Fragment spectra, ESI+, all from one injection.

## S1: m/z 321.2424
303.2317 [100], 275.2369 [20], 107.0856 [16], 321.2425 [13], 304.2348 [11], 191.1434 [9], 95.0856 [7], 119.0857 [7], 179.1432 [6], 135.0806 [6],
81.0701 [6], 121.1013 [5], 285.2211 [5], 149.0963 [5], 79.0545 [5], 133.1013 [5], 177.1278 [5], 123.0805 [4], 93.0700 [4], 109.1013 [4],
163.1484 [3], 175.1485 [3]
Tentatively 12,15-Epoxy-13,14-dimethyloctadeca-12,14,16-trienoic acid, CC=Cc1oc(CCCCCCCCCCC(=O)O)c(C)c1C or a related isomer (C20H32O3, [M+H]+). (p = 0.56). RT = 3.7 min.
Annotated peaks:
  79.0545 = C6H7+
  81.0701 = C6H9+
  93.0700 = C7H9+
  95.0856 = C7H11+
  107.0856 = C8H11+
  109.1013 = C8H13+
  119.0857 = C9H11+
  123.0805 = C8H11O+
  133.1013 = C10H13+
  135.0806 = C9H11O+
  149.0963 = C10H13O+
  177.1278 = C12H17O+
  179.1432 = C12H19O+
  191.1434 = C13H19O+
  275.2369 = C19H31O+ loss of CH2O2
  285.2211 = C20H29O+ loss of 2 H2O
  303.2317 = C20H31O2+ loss of H2O
  321.2425 = precursor
Candidates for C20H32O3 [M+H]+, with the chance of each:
  56% 12,15-Epoxy-13,14-dimethyloctadeca-12,14,16-trienoic acid, CC=Cc1oc(CCCCCCCCCCC(=O)O)c(C)c1C
  6% 6-Oxocativic acid, CC1=CC(=O)C2C(C)(C)CCCC2(C)C1CCC(C)CC(=O)O
  38% other

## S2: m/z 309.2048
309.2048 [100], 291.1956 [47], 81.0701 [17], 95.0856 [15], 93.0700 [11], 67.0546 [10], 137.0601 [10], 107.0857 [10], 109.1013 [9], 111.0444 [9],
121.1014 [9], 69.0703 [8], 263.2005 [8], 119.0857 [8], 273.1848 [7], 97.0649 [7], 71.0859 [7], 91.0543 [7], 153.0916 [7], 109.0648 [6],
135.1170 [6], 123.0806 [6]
Tentatively the lipid FA 18:4;O2 (C18H28O4, [M+H]+). (p = 0.57). RT = 3.7 min.
Annotated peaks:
  67.0546 = C5H7+
  69.0703 = C5H9+
  71.0859 = C5H11+
  81.0701 = C6H9+
  91.0543 = C7H7+
  93.0700 = C7H9+
  95.0856 = C7H11+
  97.0649 = C6H9O+
  107.0857 = C8H11+
  109.0648 = C7H9O+
  109.1013 = C8H13+
  111.0444 = C6H7O2+
  119.0857 = C9H11+
  123.0806 = C8H11O+
  135.1170 = C10H15+
  137.0601 = C8H9O2+
  153.0916 = C9H13O2+
  263.2005 = C17H27O2+ loss of CH2O2
  273.1848 = C18H25O2+ loss of 2 H2O
  291.1956 = C18H27O3+ loss of H2O
  309.2048 = precursor

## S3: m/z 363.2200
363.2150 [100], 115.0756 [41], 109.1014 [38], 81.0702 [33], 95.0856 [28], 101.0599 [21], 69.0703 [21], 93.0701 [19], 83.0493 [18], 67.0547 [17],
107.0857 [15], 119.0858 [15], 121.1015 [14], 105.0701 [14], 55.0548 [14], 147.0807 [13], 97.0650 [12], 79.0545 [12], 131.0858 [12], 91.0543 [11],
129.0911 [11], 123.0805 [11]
Small ions: 131.0858 C10H11+, 119.0858 C9H11+, 109.1014 C8H13+, 107.0857 C8H11+, 105.0701 C8H9+, 95.0856 C7H11+, 93.0701 C7H9+, 91.0543 C7H7+, 81.0702 C6H9+, 79.0545 C6H7+, 69.0703 C5H9+, 67.0547 C5H7+, 55.0548 C4H7+. Ranked ion formulas (unconfirmed): C18H35O5S+ 0.39; C20H32N2O2P+ 0.13. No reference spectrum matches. RT = 3.8 min

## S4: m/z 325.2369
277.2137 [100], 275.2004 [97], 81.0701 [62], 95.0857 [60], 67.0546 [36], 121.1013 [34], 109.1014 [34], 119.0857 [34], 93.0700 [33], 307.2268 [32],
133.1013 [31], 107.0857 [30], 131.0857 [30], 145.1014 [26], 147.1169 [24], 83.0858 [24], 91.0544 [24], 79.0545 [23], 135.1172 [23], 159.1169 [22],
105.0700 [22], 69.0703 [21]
Ion formula C19H33O4+; adduct and structure open. (p = 1.00). RT = 3.9 min.
Annotated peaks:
  67.0546 = C5H7+
  69.0703 = C5H9+
  79.0545 = C6H7+
  81.0701 = C6H9+
  83.0858 = C6H11+
  91.0544 = C7H7+
  93.0700 = C7H9+
  95.0857 = C7H11+
  105.0700 = C8H9+
  107.0857 = C8H11+
  109.1014 = C8H13+
  119.0857 = C9H11+
  131.0857 = C10H11+
  133.1013 = C10H13+
  135.1172 = C10H15+
  145.1014 = C11H13+
  147.1169 = C11H15+
  159.1169 = C12H15+
  275.2004 = C18H27O2+ loss of CH6O2
  307.2268 = C19H31O3+ loss of H2O

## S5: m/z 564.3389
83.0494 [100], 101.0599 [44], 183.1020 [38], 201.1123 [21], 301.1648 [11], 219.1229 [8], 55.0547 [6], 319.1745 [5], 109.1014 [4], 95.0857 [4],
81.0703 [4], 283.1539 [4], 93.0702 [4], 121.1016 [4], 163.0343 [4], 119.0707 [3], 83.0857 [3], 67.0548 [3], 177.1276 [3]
Small ions: 55.0547 C4H7+. Ranked ion formulas (unconfirmed): C27H50NO11+ 0.32. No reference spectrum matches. RT = 3.9 min

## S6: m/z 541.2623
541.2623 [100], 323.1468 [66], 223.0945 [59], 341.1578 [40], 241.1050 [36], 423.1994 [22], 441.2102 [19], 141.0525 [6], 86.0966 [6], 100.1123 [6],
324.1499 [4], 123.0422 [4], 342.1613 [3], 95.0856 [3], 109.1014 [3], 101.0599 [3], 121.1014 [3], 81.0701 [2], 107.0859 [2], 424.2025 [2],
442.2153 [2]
Likely formula C25H42O11 ([M+Na]+, ion C25H42NaO11+). Likely class: Carboxylic acids and derivatives. (p = 0.87). RT = 3.9 min.
Annotated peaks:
  95.0856 = C7H11+
  101.0599 = C5H9O2+
  109.1014 = C8H13+
  123.0422 = C5H8NaO2+
  141.0525 = C5H10NaO3+
  223.0945 = C10H16NaO4+
  241.1050 = C10H18NaO5+
  323.1468 = C15H24NaO6+
  541.2623 = precursor

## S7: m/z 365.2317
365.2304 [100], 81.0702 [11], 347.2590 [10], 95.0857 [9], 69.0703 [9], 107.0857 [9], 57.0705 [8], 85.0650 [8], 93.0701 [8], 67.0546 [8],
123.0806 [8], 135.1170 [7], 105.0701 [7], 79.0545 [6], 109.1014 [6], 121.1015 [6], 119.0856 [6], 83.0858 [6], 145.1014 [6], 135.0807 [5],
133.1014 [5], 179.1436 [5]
Ion formula C21H33O5+; adduct and structure open. This scan alone may not settle the call. (p = 0.90). RT = 4.0 min.
Annotated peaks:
  57.0705 = C4H9+
  67.0546 = C5H7+
  69.0703 = C5H9+
  79.0545 = C6H7+
  81.0702 = C6H9+
  83.0858 = C6H11+
  85.0650 = C5H9O+
  93.0701 = C7H9+
  95.0857 = C7H11+
  105.0701 = C8H9+
  107.0857 = C8H11+
  109.1014 = C8H13+
  119.0856 = C9H11+
  123.0806 = C8H11O+
  133.1014 = C10H13+
  135.0807 = C9H11O+
  135.1170 = C10H15+
  145.1014 = C11H13+
  179.1436 = C12H19O+
  365.2304 = precursor

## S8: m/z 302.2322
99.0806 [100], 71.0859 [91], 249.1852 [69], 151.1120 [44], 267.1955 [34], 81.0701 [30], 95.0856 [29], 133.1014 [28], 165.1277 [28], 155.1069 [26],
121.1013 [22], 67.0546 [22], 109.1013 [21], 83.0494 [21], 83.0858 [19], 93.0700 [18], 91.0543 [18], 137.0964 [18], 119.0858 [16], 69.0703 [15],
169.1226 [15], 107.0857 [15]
Tentative composition C16H32NO4+. (p = 0.83). RT = 4.0 min.
Annotated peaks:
  67.0546 = C5H7+
  69.0703 = C5H9+
  71.0859 = C5H11+
  81.0701 = C6H9+
  83.0494 = C5H7O+
  83.0858 = C6H11+
  91.0543 = C7H7+
  93.0700 = C7H9+
  95.0856 = C7H11+
  99.0806 = C6H11O+
  107.0857 = C8H11+
  109.1013 = C8H13+
  119.0858 = C9H11+
  133.1014 = C10H13+
  137.0964 = C9H13O+
  151.1120 = C10H15O+
  155.1069 = C9H15O2+
  165.1277 = C11H17O+
  169.1226 = C10H17O2+
  249.1852 = C16H25O2+ loss of 2 H2O + NH3
  267.1955 = C16H27O3+ loss of H2O + NH3

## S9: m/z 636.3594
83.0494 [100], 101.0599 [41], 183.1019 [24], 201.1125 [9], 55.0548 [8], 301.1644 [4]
Likely formula C30H50O13 ([M+NH4]+, ion C30H54NO13+). (p = 0.83). RT = 4.3 min.
Annotated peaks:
  55.0548 = C4H7+
  83.0494 = C5H7O+
  101.0599 = C5H9O2+
  183.1019 = C10H15O3+
  201.1125 = C10H17O4+

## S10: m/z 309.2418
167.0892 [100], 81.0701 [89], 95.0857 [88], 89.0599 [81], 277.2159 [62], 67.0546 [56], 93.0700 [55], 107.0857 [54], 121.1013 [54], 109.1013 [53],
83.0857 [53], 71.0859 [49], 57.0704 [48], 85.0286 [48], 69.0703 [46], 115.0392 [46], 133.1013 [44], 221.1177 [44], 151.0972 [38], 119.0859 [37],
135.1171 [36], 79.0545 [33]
Ion formula C19H33O3+; adduct and structure open. (p = 0.98). RT = 4.4 min.
Annotated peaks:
  57.0704 = C4H9+
  67.0546 = C5H7+
  69.0703 = C5H9+
  71.0859 = C5H11+
  79.0545 = C6H7+
  81.0701 = C6H9+
  83.0857 = C6H11+
  85.0286 = C4H5O2+
  93.0700 = C7H9+
  95.0857 = C7H11+
  107.0857 = C8H11+
  109.1013 = C8H13+
  115.0392 = C5H7O3+
  119.0859 = C9H11+
  133.1013 = C10H13+
  135.1171 = C10H15+
  277.2159 = C18H29O2+ loss of CH4O

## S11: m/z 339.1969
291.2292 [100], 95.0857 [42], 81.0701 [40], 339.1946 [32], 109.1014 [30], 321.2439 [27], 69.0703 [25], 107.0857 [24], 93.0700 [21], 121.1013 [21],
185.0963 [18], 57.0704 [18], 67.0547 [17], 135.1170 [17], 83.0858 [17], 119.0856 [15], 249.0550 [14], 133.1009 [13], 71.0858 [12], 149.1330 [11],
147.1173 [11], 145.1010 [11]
Small ions: 149.1330 C11H17+, 147.1173 C11H15+, 145.1010 C11H13+, 135.1170 C10H15+, 133.1009 C10H13+, 119.0856 C9H11+, 109.1014 C8H13+, 107.0857 C8H11+, 95.0857 C7H11+, 93.0700 C7H9+, 83.0858 C6H11+, 81.0701 C6H9+, 71.0858 C5H11+, 69.0703 C5H9+, 67.0547 C5H7+, 57.0704 C4H9+. Formula: undetermined. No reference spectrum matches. RT = 4.5 min

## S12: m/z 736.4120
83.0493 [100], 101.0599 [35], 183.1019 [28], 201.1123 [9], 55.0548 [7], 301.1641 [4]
Tentative composition C35H62NO15+. (p = 0.66). RT = 4.5 min.
Annotated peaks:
  55.0548 = C4H7+
  83.0493 = C5H7O+
  101.0599 = C5H9O2+
  183.1019 = C10H15O3+
  201.1123 = C10H17O4+

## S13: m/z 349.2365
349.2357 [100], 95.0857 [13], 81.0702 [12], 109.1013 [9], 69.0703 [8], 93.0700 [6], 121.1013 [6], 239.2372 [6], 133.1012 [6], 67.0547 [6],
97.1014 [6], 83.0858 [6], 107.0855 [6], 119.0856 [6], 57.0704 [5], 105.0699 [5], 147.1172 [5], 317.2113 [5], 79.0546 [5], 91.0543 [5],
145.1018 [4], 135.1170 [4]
Likely formula C19H34O4 ([M+Na]+, ion C19H34NaO4+). (p = 0.72). RT = 4.6 min.
Annotated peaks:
  57.0704 = C4H9+
  67.0547 = C5H7+
  69.0703 = C5H9+
  79.0546 = C6H7+
  81.0702 = C6H9+
  83.0858 = C6H11+
  91.0543 = C7H7+
  93.0700 = C7H9+
  95.0857 = C7H11+
  97.1014 = C7H13+
  105.0699 = C8H9+
  107.0855 = C8H11+
  109.1013 = C8H13+
  119.0856 = C9H11+
  133.1012 = C10H13+
  135.1170 = C10H15+
  145.1018 = C11H13+
  147.1172 = C11H15+
  239.2372 = C16H31O+
  317.2113 = C18H30NaO3+ loss of CH4O
  349.2357 = precursor

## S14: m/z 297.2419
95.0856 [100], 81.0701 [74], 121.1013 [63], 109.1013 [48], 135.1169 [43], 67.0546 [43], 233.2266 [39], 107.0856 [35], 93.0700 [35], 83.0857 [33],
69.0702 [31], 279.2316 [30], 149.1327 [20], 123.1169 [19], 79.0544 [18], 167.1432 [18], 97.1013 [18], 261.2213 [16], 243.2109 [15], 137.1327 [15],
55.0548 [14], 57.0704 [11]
Tentatively the lipid FA 18:1;O2 (C18H34O4, [M+H-H2O]+). (p = 0.54). RT = 4.8 min.
Annotated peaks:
  55.0548 = C4H7+
  57.0704 = C4H9+
  67.0546 = C5H7+
  69.0702 = C5H9+
  79.0544 = C6H7+
  81.0701 = C6H9+
  83.0857 = C6H11+
  93.0700 = C7H9+
  95.0856 = C7H11+
  97.1013 = C7H13+
  107.0856 = C8H11+
  109.1013 = C8H13+
  123.1169 = C9H15+
  135.1169 = C10H15+
  137.1327 = C10H17+
  149.1327 = C11H17+
  167.1432 = C11H19O+
  233.2266 = C17H29+ loss of CH2O2 + H2O
  243.2109 = C18H27+ loss of 3 H2O
  261.2213 = C18H29O+ loss of 2 H2O
  279.2316 = C18H31O2+ loss of H2O

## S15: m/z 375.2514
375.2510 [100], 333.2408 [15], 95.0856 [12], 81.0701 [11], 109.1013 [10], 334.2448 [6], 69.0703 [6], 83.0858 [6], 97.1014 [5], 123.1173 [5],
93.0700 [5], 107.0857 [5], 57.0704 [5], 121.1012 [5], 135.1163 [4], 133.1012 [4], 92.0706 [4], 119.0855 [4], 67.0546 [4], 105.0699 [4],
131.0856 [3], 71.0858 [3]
Tentative composition C23H35O4+. This scan alone may not settle the call. (p = 0.82). RT = 4.8 min.
Annotated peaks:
  57.0704 = C4H9+
  67.0546 = C5H7+
  69.0703 = C5H9+
  71.0858 = C5H11+
  81.0701 = C6H9+
  83.0858 = C6H11+
  93.0700 = C7H9+
  95.0856 = C7H11+
  97.1014 = C7H13+
  105.0699 = C8H9+
  107.0857 = C8H11+
  109.1013 = C8H13+
  119.0855 = C9H11+
  123.1173 = C9H15+
  131.0856 = C10H11+
  133.1012 = C10H13+
  135.1163 = C10H15+
  333.2408 = C21H33O3+ loss of C2H2O
  375.2510 = precursor

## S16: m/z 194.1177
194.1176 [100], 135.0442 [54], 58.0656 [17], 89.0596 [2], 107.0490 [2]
Likely formula C11H16NO2 ([M]+, ion C11H16NO2+). (p = 0.88). RT = 5.0 min.
Annotated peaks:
  58.0656 = C3H8N+
  135.0442 = C8H7O2+ loss of C3H9N
  194.1176 = precursor
Candidates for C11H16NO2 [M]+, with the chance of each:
  57% (4-carboxyphenyl)methyl-trimethylazanium, C[N+](C)(C)Cc1ccc(C(=O)O)cc1
  6% (3-carboxyphenyl)methyl-trimethylazanium, C[N+](C)(C)Cc1cccc(C(=O)O)c1
  37% other

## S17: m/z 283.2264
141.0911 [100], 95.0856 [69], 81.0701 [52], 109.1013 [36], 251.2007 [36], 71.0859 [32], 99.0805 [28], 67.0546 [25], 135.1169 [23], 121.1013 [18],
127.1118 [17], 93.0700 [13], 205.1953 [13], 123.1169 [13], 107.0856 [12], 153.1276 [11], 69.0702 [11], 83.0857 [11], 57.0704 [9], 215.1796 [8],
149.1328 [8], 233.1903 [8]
Tentatively the lipid FA 16:2;O methyl ester (C17H30O3, [M+H]+). (p = 0.52). RT = 5.1 min.
Annotated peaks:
  57.0704 = C4H9+
  67.0546 = C5H7+
  69.0702 = C5H9+
  71.0859 = C5H11+
  81.0701 = C6H9+
  83.0857 = C6H11+
  93.0700 = C7H9+
  95.0856 = C7H11+
  99.0805 = C6H11O+
  107.0856 = C8H11+
  109.1013 = C8H13+
  123.1169 = C9H15+
  127.1118 = C8H15O+
  135.1169 = C10H15+
  141.0911 = C8H13O2+
  149.1328 = C11H17+
  153.1276 = C10H17O+
  205.1953 = C15H25+ loss of C2H6O3
  215.1796 = C16H23+ loss of CH8O3
  233.1903 = C16H25O+ loss of CH6O2
  251.2007 = C16H27O2+ loss of CH4O

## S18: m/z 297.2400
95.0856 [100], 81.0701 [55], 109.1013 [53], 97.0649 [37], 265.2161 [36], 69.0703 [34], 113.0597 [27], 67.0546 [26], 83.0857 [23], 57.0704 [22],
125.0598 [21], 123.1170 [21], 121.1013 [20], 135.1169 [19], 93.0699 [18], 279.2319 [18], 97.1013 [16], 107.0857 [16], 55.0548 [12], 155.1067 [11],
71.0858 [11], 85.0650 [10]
Small ions: 97.1013 C7H13+, 95.0856 C7H11+, 93.0699 C7H9+, 83.0857 C6H11+, 81.0701 C6H9+, 71.0858 C5H11+, 69.0703 C5H9+, 67.0546 C5H7+, 57.0704 C4H9+, 55.0548 C4H7+. Formula: undetermined. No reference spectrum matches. RT = 5.1 min

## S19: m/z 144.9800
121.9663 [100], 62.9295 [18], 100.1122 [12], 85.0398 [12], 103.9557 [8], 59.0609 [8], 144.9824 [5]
Likely inorganic or metal-containing ion. This scan alone may not settle the call. (p = 0.72). RT = 5.1 min

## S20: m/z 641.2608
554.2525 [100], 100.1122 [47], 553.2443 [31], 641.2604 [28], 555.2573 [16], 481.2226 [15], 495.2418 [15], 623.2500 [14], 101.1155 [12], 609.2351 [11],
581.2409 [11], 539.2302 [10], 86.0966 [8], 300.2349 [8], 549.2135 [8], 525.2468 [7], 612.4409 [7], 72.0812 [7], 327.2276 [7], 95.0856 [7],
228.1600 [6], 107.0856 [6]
Likely formula C35H36N4O8 ([M+H]+, ion C35H37N4O8+). Likely class: Tetrapyrroles and derivatives. (p = 0.89). RT = 5.2 min.
Annotated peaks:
  72.0812 = C4H10N+
  86.0966 = C5H12N+
  95.0856 = C7H11+
  100.1122 = C6H14N+
  107.0856 = C8H11+
  228.1600 = C12H22NO3+
  539.2302 = C31H31N4O5+
  549.2135 = C32H29N4O5+ loss of C3H8O3
  553.2443 = C32H33N4O5+ loss of C3H4O3
  581.2409 = C33H33N4O6+ loss of C2H4O2
  609.2351 = C34H33N4O7+ loss of CH4O
  623.2500 = C35H35N4O7+ loss of H2O
  641.2604 = precursor

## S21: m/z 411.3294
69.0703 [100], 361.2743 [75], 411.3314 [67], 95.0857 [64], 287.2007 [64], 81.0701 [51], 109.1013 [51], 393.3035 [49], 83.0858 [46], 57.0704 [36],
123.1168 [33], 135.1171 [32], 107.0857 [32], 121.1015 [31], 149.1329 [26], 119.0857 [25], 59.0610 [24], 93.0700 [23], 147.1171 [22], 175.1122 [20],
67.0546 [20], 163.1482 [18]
Small ions: 163.1482 C12H19+, 149.1329 C11H17+, 147.1171 C11H15+, 135.1171 C10H15+, 123.1168 C9H15+, 119.0857 C9H11+, 109.1013 C8H13+, 107.0857 C8H11+, 95.0857 C7H11+, 93.0700 C7H9+, 83.0858 C6H11+, 81.0701 C6H9+, 69.0703 C5H9+, 67.0546 C5H7+, 59.0610 C2H7N2+, 57.0704 C4H9+. Formula: undetermined. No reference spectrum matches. RT = 5.2 min

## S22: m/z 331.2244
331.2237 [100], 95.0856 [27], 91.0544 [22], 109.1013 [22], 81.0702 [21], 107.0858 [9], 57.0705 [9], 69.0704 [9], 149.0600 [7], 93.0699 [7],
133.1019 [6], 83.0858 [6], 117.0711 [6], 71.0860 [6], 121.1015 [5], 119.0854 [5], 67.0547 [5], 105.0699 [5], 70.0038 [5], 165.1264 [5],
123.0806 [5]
Likely formula C19H32O3 ([M+Na]+, ion C19H32NaO3+). This ion alone may not settle the call. (p = 0.76). RT = 5.2 min.
Annotated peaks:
  57.0705 = C4H9+
  67.0547 = C5H7+
  69.0704 = C5H9+
  71.0860 = C5H11+
  81.0702 = C6H9+
  83.0858 = C6H11+
  91.0544 = C7H7+
  93.0699 = C7H9+
  95.0856 = C7H11+
  105.0699 = C8H9+
  107.0858 = C8H11+
  109.1013 = C8H13+
  117.0711 = C9H9+
  119.0854 = C9H11+
  123.0806 = C8H11O+
  133.1019 = C10H13+
  149.0600 = C9H9O2+
  331.2237 = precursor

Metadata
Source given for the study: environmental samples
Acquired on: Q Exactive
Preparation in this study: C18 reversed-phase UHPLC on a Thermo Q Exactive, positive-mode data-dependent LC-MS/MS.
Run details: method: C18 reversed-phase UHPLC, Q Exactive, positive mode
Study: EMP 500 Metabolomics
